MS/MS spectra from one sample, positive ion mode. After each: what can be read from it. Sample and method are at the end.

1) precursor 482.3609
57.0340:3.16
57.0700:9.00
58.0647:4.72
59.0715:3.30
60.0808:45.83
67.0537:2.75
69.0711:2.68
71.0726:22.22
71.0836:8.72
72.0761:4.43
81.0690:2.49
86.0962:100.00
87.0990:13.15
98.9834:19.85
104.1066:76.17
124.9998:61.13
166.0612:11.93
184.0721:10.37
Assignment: C24H53NO6P+; most likely C24H52NO6P as [M+H]+. No structure assigned. Retention time: 3.4 min.
Assigned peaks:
- 57.0700 C4H9+
- 58.0647 C3H8N+
- 60.0808 C3H10N+
- 86.0962 C5H12N+
- 98.9834 H4O4P+
- 104.1066 C5H14NO+
- 124.9998 C2H6O4P+
- 166.0612 C9H10O3+•
- 184.0721 C5H15NO4P+

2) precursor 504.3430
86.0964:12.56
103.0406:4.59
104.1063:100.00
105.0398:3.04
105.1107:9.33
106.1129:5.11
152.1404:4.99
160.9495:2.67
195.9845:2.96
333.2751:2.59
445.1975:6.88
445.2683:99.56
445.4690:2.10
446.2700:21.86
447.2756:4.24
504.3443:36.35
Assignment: A weak lead: LPC O-16:0, C24H52NO6P, [M+Na]+. Retention time: 3.4 min.
Assigned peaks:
- 86.0964 C5H12N+
- 104.1063 C5H14NO+
- 152.1404 C8H19NNa+
- 445.2683 C21H43NaO6P+ (C3H9N lost)
- 504.3443 precursor

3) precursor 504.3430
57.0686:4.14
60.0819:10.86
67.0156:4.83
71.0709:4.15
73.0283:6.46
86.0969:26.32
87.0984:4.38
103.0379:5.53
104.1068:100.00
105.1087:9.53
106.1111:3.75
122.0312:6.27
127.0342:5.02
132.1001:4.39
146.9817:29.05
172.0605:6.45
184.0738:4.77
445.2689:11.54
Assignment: A weak lead: LPC O-16:0, C24H52NO6P, [M+Na]+. Retention time: 3.4 min.
Assigned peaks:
- 67.0156 C2H4NaO+
- 73.0283 C3H5O2+
- 86.0969 C5H12N+
- 103.0379 C4H7O3+
- 104.1068 C5H14NO+
- 146.9817 C2H5NaO4P+
- 184.0738 C5H15NO4P+
- 445.2689 C21H43NaO6P+ (C3H9N lost)

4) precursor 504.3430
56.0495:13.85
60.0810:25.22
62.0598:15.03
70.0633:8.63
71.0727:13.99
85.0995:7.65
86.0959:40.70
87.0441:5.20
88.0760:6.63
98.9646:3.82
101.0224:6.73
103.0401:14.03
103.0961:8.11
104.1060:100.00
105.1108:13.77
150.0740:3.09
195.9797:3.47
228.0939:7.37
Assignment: Probably LPC O-16:0, C24H52NO6P, as [M+Na]+. Retention time: 3.4 min.
Assigned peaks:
- 56.0495 C3H6N+
- 60.0810 C3H10N+
- 62.0598 C2H8NO+
- 86.0959 C5H12N+
- 87.0441 C4H7O2+
- 88.0760 C4H10NO+
- 101.0224 C4H5O3+
- 104.1060 C5H14NO+

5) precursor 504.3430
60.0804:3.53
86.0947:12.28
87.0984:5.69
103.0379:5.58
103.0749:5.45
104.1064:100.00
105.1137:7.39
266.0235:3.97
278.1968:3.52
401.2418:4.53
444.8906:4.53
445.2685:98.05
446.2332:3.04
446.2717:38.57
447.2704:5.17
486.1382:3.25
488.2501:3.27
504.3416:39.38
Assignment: A weak lead: LPC O-16:0, C24H52NO6P, [M+Na]+. Retention time: 3.4 min.
Assigned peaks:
- 103.0379 C4H7O3+
- 103.0749 C5H11O2+
- 104.1064 C5H14NO+
- 401.2418 C19H39NaO5P+
- 445.2685 C21H43NaO6P+ (C3H9N lost)
- 504.3416 precursor

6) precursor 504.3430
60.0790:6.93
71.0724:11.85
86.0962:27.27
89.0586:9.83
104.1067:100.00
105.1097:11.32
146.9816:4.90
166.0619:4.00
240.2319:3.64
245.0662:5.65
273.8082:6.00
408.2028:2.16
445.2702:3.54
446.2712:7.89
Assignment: A weak lead: LPC O-16:0, C24H52NO6P, [M+Na]+. Retention time: 3.4 min.
Assigned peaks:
- 86.0962 C5H12N+
- 104.1067 C5H14NO+
- 146.9816 C2H5NaO4P+

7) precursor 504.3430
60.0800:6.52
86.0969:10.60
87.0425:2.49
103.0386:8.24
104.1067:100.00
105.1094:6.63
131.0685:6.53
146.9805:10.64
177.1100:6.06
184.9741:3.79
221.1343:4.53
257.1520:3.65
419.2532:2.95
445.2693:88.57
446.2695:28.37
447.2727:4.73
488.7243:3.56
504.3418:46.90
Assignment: A weak lead: LPC O-16:0, C24H52NO6P, [M+Na]+. Retention time: 3.4 min.
Assigned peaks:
- 60.0800 C3H10N+
- 86.0969 C5H12N+
- 103.0386 C4H7O3+
- 104.1067 C5H14NO+
- 146.9805 C2H5NaO4P+
- 445.2693 C21H43NaO6P+ (C3H9N lost)
- 504.3418 precursor

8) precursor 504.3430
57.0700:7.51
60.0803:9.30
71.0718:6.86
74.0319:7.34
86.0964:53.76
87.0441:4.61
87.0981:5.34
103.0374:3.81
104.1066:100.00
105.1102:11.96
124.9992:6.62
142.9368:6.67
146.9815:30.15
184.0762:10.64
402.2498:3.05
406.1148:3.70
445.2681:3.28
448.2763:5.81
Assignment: Probably LPC O-16:0, C24H52NO6P, as [M+Na]+. Retention time: 3.4 min.
Assigned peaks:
- 57.0700 C4H9+
- 60.0803 C3H10N+
- 86.0964 C5H12N+
- 87.0441 C4H7O2+
- 104.1066 C5H14NO+
- 146.9815 C2H5NaO4P+
- 448.2763 C20H44NNaO6P+ (C4H8 lost)

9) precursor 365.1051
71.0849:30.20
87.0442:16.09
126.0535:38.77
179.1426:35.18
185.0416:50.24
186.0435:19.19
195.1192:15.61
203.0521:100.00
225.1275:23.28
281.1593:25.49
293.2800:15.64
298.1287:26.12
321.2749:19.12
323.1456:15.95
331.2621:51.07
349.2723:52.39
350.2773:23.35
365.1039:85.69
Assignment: Best ion formula, uncertain: C12H22NaO11+. Retention time: 3.4 min.

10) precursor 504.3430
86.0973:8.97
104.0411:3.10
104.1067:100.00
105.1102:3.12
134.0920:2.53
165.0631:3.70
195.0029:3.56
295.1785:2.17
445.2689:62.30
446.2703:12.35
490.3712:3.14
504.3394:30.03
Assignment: A weak lead: LPC O-16:0, C24H52NO6P, [M+Na]+. Retention time: 3.4 min.
Assigned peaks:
- 104.1067 C5H14NO+
- 445.2689 C21H43NaO6P+ (C3H9N lost)
- 504.3394 precursor

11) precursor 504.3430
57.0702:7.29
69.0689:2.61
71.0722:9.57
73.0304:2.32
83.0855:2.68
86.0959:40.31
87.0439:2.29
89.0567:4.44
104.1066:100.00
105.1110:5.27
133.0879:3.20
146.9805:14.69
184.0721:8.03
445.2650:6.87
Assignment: A weak lead: LPC O-16:0, C24H52NO6P, [M+Na]+. Retention time: 3.4 min.
Assigned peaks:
- 57.0702 C4H9+
- 86.0959 C5H12N+
- 104.1066 C5H14NO+
- 146.9805 C2H5NaO4P+

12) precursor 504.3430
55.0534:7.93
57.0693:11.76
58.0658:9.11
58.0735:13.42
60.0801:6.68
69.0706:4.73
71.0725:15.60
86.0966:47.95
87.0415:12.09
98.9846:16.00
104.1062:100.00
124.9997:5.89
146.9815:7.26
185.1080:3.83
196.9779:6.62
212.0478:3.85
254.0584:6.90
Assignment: C24H52NNaO6P+; most likely C24H52NO6P as [M+Na]+. No structure assigned. Retention time: 3.4 min.
Assigned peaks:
- 55.0534 C4H7+
- 57.0693 C4H9+
- 58.0658 C3H8N+
- 60.0801 C3H10N+
- 69.0706 C5H9+
- 86.0966 C5H12N+
- 104.1062 C5H14NO+
- 146.9815 C2H5NaO4P+

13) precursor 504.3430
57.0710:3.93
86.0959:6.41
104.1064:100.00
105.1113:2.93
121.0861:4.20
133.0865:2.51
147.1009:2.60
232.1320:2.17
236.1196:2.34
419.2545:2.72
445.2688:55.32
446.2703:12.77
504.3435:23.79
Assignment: A weak lead: LPC O-16:0, C24H52NO6P, [M+Na]+. Retention time: 3.5 min.
Assigned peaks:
- 86.0959 C5H12N+
- 104.1064 C5H14NO+
- 121.0861 C5H13O3+
- 445.2688 C21H43NaO6P+ (C3H9N lost)
- 504.3435 precursor

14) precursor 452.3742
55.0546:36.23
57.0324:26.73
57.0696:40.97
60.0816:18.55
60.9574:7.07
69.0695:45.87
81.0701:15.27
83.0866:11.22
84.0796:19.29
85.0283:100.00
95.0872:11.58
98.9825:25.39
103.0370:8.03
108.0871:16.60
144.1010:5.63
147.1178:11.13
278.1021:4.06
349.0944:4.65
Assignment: Ion formula C27H50NO4+; adduct and structure open. A better scan would help confirm this. Retention time: 3.5 min.
Assigned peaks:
- 55.0546 C4H7+
- 57.0324 C3H5O+
- 57.0696 C4H9+
- 69.0695 C5H9+
- 81.0701 C6H9+
- 84.0796 C5H10N+
- 85.0283 C4H5O2+
- 144.1010 C7H14NO2+

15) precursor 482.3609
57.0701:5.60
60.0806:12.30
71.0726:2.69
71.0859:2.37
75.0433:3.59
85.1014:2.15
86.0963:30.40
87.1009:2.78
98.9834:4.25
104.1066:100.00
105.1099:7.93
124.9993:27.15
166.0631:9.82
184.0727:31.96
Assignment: C24H53NO6P+; most likely C24H52NO6P as [M+H]+. No structure assigned. Class: Glycerophospholipids. Retention time: 3.5 min.
Assigned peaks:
- 57.0701 C4H9+
- 60.0806 C3H10N+
- 86.0963 C5H12N+
- 98.9834 H4O4P+
- 104.1066 C5H14NO+
- 124.9993 C2H6O4P+
- 166.0631 C5H13NO3P+
- 184.0727 C5H15NO4P+

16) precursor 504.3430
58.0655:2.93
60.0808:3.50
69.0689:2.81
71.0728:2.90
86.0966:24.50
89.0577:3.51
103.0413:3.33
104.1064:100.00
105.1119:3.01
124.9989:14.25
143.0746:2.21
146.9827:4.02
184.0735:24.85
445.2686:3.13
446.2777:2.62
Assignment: Probably LPC O-16:0, C24H52NO6P, as [M+Na]+. This ion alone may not settle the call. Retention time: 3.5 min.
Assigned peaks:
- 86.0966 C5H12N+
- 104.1064 C5H14NO+

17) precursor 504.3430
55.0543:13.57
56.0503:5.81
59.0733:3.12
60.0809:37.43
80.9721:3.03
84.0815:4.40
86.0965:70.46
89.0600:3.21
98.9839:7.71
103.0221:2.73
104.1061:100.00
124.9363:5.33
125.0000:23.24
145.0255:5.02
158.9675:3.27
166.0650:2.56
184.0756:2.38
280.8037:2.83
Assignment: C24H52NNaO6P+; most likely C24H52NO6P as [M+Na]+. No structure assigned. Retention time: 3.5 min.
Assigned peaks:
- 55.0543 C4H7+
- 56.0503 C3H6N+
- 60.0809 C3H10N+
- 84.0815 C5H10N+
- 86.0965 C5H12N+
- 104.1061 C5H14NO+

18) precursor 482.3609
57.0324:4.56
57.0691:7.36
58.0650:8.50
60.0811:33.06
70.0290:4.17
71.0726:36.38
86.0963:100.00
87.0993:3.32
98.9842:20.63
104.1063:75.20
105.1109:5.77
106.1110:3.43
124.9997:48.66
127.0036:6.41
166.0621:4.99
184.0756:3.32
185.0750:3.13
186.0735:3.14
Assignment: C24H53NO6P+; most likely C24H52NO6P as [M+H]+. No structure assigned. Class: Glycerophospholipids. Retention time: 3.5 min.
Assigned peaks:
- 57.0324 C3H5O+
- 57.0691 C4H9+
- 58.0650 C3H8N+
- 60.0811 C3H10N+
- 70.0290 C3H4NO+
- 86.0963 C5H12N+
- 98.9842 H4O4P+
- 104.1063 C5H14NO+
- 124.9997 C2H6O4P+
- 166.0621 C5H13NO3P+

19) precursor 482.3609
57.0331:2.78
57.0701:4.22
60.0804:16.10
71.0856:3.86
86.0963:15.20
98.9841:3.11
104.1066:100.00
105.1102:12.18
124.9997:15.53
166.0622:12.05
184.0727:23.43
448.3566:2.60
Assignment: C24H53NO6P+; most likely C24H52NO6P as [M+H]+. No structure assigned. Class: Glycerophospholipids. Retention time: 3.5 min.
Assigned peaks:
- 57.0701 C4H9+
- 60.0804 C3H10N+
- 86.0963 C5H12N+
- 104.1066 C5H14NO+
- 124.9997 C2H6O4P+
- 166.0622 C5H13NO3P+
- 184.0727 C5H15NO4P+

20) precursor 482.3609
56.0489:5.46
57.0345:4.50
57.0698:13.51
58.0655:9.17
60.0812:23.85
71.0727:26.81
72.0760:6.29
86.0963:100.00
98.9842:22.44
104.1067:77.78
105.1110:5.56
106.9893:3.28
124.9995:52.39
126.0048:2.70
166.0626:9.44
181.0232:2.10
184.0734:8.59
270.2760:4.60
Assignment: C24H53NO6P+; most likely C24H52NO6P as [M+H]+. No structure assigned. Retention time: 3.5 min.
Assigned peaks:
- 56.0489 C3H6N+
- 57.0698 C4H9+
- 58.0655 C3H8N+
- 60.0812 C3H10N+
- 86.0963 C5H12N+
- 98.9842 H4O4P+
- 104.1067 C5H14NO+
- 124.9995 C2H6O4P+
- 166.0626 C5H13NO3P+
- 184.0734 C5H15NO4P+

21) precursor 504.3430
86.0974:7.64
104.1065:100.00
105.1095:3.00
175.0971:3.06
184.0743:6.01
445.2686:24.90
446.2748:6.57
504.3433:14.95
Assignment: A weak lead: LPC O-16:0, C24H52NO6P, [M+Na]+. Retention time: 3.6 min.
Assigned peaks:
- 104.1065 C5H14NO+
- 445.2686 C21H43NaO6P+ (C3H9N lost)
- 504.3433 precursor

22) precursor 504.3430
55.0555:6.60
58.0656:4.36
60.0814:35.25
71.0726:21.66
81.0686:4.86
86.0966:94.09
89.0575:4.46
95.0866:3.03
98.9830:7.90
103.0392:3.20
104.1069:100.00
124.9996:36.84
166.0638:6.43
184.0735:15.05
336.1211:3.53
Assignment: C24H52NNaO6P+; most likely C24H52NO6P as [M+Na]+. No structure assigned. Class: Glycerophospholipids. Retention time: 3.6 min.
Assigned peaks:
- 58.0656 C3H8N+
- 60.0814 C3H10N+
- 86.0966 C5H12N+
- 104.1069 C5H14NO+

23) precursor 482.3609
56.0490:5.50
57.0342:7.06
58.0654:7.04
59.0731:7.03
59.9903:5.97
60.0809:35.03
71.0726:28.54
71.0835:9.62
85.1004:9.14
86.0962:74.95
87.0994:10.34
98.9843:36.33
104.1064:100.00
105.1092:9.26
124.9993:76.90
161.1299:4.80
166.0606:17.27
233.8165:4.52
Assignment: C24H53NO6P+; most likely C24H52NO6P as [M+H]+. No structure assigned. Retention time: 3.6 min.
Assigned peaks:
- 56.0490 C3H6N+
- 57.0342 C3H5O+
- 58.0654 C3H8N+
- 60.0809 C3H10N+
- 85.1004 C6H13+
- 86.0962 C5H12N+
- 98.9843 H4O4P+
- 104.1064 C5H14NO+
- 124.9993 C2H6O4P+

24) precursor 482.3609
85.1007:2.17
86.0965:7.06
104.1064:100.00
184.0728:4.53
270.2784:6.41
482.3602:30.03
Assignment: Probably LPC O-16:0, C24H52NO6P, as [M+H]+. Retention time: 3.6 min.
Assigned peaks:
- 86.0965 C5H12N+
- 104.1064 C5H14NO+
- 184.0728 C5H15NO4P+
- 270.2784 C17H36NO+
- 482.3602 precursor

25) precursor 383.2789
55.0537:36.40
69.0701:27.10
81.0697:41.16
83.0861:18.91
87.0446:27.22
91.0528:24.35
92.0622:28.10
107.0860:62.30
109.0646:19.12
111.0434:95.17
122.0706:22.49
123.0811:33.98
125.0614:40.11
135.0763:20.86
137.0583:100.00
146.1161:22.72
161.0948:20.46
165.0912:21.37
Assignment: Best ion formula, uncertain: C22H39O5+. Retention time: 3.6 min.
Ranked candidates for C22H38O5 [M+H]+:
- CCCCCCCCCCCCCC=C1CC(OC(C)=O)C(CO)OC1=O (14%)
- not listed (86%)
Assigned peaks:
- 55.0537 C4H7+
- 69.0701 C5H9+
- 81.0697 C6H9+
- 83.0861 C6H11+
- 87.0446 C4H7O2+
- 92.0622 C7H8+•
- 107.0860 C8H11+
- 109.0646 C7H9O+
- 111.0434 C6H7O2+
- 161.0948 C11H13O+
- 165.0912 C10H13O2+

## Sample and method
Organism or sample type: Tunicata
Mass spectrometer: 6545 Q-TOF LC/MS
Preparation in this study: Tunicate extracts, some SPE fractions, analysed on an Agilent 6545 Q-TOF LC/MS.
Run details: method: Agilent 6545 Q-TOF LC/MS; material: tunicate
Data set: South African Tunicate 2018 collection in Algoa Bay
